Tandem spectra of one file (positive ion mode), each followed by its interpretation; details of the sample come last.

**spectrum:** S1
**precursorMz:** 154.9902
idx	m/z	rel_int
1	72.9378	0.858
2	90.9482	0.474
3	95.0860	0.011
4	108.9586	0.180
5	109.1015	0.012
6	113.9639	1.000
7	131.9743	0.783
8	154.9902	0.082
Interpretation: Reads as inorganic or metal-containing ion. Estimated probability 0.80. RT 578 s.

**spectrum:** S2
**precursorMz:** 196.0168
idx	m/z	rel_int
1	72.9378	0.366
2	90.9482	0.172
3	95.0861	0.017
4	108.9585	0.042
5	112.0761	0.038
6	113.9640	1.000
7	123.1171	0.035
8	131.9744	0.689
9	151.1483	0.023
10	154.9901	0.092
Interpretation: Reads as inorganic or metal-containing ion. Estimated probability 0.80. RT 579 s.

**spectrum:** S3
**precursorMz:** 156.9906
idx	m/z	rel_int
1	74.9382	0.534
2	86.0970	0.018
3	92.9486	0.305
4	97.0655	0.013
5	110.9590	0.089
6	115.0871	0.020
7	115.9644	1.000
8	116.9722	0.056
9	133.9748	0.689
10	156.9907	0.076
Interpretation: Reads as inorganic or metal-containing ion. Estimated probability 0.80. RT 581 s.

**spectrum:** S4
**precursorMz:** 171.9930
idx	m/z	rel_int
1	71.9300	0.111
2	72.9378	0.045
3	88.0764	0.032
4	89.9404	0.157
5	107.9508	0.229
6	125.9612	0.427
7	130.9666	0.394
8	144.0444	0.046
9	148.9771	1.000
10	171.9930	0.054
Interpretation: Reads as inorganic or metal-containing ion. Estimated probability 0.80. RT 581 s.

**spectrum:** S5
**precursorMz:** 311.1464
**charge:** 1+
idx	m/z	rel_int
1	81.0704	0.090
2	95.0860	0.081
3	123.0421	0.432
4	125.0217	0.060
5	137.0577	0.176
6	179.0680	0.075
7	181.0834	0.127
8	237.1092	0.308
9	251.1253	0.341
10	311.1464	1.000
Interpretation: Neutral losses: C2H4O2 to 251.1253. Assigned ions: 251.1253 C12H20NaO4+, 123.0421 C5H8NaO2+. Tentative composition C14H24NaO6+. Estimated probability 0.83. RT 582 s.

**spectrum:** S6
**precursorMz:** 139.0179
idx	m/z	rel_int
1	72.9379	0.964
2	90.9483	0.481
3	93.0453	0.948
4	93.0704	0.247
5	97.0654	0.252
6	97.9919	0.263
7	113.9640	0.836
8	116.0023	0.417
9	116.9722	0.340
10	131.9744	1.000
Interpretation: Reads as inorganic or metal-containing ion. A better scan would help confirm this. Estimated probability 0.78. RT 582 s.

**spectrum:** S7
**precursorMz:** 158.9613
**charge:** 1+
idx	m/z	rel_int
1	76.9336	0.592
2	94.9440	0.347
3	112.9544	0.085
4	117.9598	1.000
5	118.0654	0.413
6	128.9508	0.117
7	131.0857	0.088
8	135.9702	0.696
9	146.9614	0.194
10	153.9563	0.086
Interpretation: Reads as inorganic or metal-containing ion. Estimated probability 0.80. RT 583 s.

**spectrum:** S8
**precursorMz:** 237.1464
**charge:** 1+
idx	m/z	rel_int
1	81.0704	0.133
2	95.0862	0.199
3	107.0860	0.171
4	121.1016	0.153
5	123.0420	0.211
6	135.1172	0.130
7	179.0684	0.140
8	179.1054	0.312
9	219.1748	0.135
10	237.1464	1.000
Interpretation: Tentative composition C12H22NaO3+. This ion alone may not settle the call. Estimated probability 0.89. RT 584 s.

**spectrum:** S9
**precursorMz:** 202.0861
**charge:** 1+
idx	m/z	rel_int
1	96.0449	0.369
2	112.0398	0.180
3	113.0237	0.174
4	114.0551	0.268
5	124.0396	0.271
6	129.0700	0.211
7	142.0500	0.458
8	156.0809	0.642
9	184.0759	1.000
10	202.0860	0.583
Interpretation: Neutral losses: H2O to 184.0759, CH2O2 to 156.0809, C6H6 to 124.0396. Low-mass fragments fit 156.0809 C11H10N+, 129.0700 C10H9+, 124.0396 C6H6NO2+, 112.0398 C5H6NO2+, 96.0449 C5H6NO+. RT 586 s.

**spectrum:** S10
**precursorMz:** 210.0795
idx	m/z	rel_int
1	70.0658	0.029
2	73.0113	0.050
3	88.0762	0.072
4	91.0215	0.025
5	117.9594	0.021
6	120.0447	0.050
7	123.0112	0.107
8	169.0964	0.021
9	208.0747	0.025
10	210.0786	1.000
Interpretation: Main product ions: 123.0112 C3H7O3S+, 120.0447 C7H6NO+, 88.0762 C4H10NO+. Tentatively 3[N-Morpholino]propane sulfonic acid, O=S(=O)(O)CCCN1CCOCC1 (C7H15NO4S, [M+H]+). Class: Oxazinanes. Estimated probability 0.58. RT 587 s.
Chance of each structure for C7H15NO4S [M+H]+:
3[N-Morpholino]propane sulfonic acid, O=S(=O)(O)CCCN1CCOCC1 (0.58)
none of these (0.42)

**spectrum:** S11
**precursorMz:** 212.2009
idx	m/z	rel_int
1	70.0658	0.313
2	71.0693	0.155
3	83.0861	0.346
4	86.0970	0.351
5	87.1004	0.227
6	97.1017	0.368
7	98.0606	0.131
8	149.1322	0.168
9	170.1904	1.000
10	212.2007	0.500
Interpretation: Neutral losses: C2H2O to 170.1904. Fragments: 170.1904 C11H24N+, 149.1322 C11H17+, 97.1017 C7H13+, 86.0970 C5H12N+, 83.0861 C6H11+, 70.0658 C4H8N+. Likely formula C13H25NO ([M+H]+, ion C13H26NO+). Estimated probability 0.80. RT 587 s.
Chance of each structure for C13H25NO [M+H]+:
N-undec-10-enylacetamide, C=CCCCCCCCCCNC(C)=O (0.15)
none of these (0.85)

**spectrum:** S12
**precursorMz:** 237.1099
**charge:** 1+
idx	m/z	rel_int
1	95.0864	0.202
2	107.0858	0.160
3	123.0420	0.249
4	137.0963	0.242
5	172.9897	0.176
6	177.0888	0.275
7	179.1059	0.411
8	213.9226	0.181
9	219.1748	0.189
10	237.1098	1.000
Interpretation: Neutral losses: C2H4O2 to 177.0888. Peaks explained: 177.0888 C9H14NaO2+, 137.0963 C9H13O+, 123.0420 C5H8NaO2+. Likely formula C11H18O4 ([M+Na]+, ion C11H18NaO4+). Estimated probability 0.77. RT 589 s.

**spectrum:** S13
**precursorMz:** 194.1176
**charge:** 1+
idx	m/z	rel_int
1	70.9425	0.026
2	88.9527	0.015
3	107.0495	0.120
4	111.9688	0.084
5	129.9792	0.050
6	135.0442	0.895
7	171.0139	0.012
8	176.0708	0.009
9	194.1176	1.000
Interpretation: Neutral losses: C3H9N to 135.0442. Fragment formulas: 135.0442 C8H7O2+, 107.0495 C7H7O+. Tentatively (4-carboxyphenyl)methyl-trimethylazanium, C[N+](C)(C)Cc1ccc(C(=O)O)cc1 or a related isomer (C11H16NO2, [M]+). Estimated probability 0.52. RT 592 s.
Chance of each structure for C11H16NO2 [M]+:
(4-carboxyphenyl)methyl-trimethylazanium, C[N+](C)(C)Cc1ccc(C(=O)O)cc1 (0.49)
(3-carboxyphenyl)methyl-trimethylazanium, C[N+](C)(C)Cc1cccc(C(=O)O)c1 (0.06)
none of these (0.45)

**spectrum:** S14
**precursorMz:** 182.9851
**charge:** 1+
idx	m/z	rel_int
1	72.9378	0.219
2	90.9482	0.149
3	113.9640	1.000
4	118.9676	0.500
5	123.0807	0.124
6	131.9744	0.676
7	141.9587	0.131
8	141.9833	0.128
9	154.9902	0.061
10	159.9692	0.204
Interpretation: Reads as inorganic or metal-containing ion. Estimated probability 0.80. RT 592 s.

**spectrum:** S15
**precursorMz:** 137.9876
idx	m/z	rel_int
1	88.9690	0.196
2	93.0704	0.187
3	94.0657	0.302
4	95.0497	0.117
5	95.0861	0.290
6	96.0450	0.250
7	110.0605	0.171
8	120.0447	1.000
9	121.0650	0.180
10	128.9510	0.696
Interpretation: Reads as iron adduct ion (FeC4H6N2+). Estimated probability 0.96. RT 593 s.

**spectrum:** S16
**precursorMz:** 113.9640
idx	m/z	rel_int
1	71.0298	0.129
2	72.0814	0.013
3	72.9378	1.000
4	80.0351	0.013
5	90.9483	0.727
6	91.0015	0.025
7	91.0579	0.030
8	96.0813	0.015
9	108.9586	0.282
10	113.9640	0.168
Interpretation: Reads as iron adduct ion (FeC2H4NO+). Estimated probability 0.97. RT 594 s.

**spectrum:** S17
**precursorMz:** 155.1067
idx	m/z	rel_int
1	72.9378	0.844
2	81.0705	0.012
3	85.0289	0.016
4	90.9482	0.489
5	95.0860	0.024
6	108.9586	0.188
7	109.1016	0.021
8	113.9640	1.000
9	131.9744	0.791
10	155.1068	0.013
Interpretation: Ion formula C9H15O2+; adduct and structure open. A better scan would help confirm this. Some main peaks are unassigned, so the spectrum may be mixed. RT 595 s.

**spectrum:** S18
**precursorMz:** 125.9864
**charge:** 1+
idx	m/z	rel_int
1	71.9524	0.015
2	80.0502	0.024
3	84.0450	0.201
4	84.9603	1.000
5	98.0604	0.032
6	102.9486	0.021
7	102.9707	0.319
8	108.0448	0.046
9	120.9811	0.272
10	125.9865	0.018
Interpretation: Reads as calcium adduct ion (CaC3H4NO2+). Estimated probability 0.65. RT 595 s.

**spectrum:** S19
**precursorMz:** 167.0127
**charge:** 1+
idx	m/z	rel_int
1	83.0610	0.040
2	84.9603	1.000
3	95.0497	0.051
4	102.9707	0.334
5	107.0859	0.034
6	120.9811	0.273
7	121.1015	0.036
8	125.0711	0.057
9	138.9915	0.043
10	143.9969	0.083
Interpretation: Reads as inorganic or metal-containing ion. Estimated probability 0.80. RT 596 s.

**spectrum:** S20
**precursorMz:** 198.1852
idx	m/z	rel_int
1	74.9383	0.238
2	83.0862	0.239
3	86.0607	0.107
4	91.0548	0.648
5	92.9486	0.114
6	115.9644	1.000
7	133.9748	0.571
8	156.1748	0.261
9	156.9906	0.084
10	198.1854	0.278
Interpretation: Neutral losses: C2H2O to 156.1748. Ion formula C12H24NO+; adduct and structure open. A better scan would help confirm this. Some main peaks are unassigned, so the spectrum may be mixed. RT 596 s.

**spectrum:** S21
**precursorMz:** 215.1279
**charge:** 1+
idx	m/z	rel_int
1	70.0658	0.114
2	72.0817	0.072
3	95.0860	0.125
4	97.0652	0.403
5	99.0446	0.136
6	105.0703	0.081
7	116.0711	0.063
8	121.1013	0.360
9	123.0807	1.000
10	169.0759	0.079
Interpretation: Low-mass fragments fit 123.0807 C8H11O+, 121.1013 C9H13+, 99.0446 C5H7O2+, 97.0652 C6H9O+, 95.0860 C7H11+, 70.0658 C4H8N+. RT 597 s.

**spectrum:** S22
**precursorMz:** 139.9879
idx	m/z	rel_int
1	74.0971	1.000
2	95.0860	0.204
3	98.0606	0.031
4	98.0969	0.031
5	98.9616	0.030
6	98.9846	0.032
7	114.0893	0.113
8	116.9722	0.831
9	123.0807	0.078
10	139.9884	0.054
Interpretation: Reads as inorganic or metal-containing ion. A better scan would help confirm this. Estimated probability 0.78. RT 597 s.

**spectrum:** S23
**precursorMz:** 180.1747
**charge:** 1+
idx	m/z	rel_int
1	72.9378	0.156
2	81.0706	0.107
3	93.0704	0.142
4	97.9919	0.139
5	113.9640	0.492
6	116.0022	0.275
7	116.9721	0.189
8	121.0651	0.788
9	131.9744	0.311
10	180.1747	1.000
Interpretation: Tentative composition C12H22N+. The call may need more than this one scan. Some main peaks are unassigned, so the spectrum may be mixed. RT 599 s.

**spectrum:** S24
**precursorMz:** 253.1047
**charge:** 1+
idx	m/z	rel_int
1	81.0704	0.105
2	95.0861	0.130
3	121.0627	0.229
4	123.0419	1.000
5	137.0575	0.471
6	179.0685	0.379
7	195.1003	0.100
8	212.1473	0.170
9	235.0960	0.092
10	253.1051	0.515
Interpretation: Neutral losses: C5H8O4 to 121.0627. Peaks explained: 137.0575 C6H10NaO2+, 123.0419 C5H8NaO2+. Likely formula C11H18O5 ([M+Na]+, ion C11H18NaO5+). Estimated probability 0.81. RT 599 s.

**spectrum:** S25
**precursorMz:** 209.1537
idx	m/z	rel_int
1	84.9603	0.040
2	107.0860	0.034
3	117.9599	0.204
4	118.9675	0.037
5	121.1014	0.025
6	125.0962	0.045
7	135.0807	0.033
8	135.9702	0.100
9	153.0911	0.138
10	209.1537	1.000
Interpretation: Neutral losses: C4H8 to 153.0911. Low-mass fragments fit 135.0807 C9H11O+, 125.0962 C8H13O+, 121.1014 C9H13+, 107.0860 C8H11+. RT 600 s.

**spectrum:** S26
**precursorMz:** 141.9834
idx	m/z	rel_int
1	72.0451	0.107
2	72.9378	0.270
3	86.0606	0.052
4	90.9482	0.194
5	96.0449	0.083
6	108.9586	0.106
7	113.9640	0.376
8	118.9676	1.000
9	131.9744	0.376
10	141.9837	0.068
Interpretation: Reads as chromium adduct ion (CrC2H6N2O2+). Estimated probability 0.60. RT 601 s.

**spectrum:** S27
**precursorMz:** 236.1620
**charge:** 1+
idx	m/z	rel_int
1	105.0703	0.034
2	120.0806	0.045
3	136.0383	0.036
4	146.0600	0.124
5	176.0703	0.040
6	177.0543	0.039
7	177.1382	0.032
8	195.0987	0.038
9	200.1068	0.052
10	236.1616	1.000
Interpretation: Ion formula C12H23NNaO2+; adduct and structure open. This ion alone may not settle the call. RT 601 s.

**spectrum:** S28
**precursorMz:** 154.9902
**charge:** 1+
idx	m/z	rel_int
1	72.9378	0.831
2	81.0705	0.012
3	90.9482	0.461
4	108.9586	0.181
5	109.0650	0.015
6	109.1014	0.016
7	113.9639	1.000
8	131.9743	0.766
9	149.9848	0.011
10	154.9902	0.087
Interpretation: Reads as inorganic or metal-containing ion. Estimated probability 0.80. RT 603 s.

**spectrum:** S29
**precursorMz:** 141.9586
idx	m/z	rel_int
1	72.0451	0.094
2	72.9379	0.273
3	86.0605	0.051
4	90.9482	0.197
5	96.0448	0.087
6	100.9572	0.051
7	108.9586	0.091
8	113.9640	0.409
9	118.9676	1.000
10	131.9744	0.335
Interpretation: Reads as chromium adduct ion (CrC2H4NO3+). Estimated probability 0.67. RT 603 s.

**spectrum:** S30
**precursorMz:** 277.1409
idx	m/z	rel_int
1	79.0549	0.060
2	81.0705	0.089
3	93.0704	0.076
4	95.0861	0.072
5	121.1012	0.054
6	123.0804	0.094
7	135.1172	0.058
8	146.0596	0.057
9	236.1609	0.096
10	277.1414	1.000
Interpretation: Tentative composition C14H22NaO4+. This ion alone may not settle the call. Estimated probability 0.89. RT 605 s.

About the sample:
Mass spectrometer: Q Exactive
Run details: run type: blank
Project: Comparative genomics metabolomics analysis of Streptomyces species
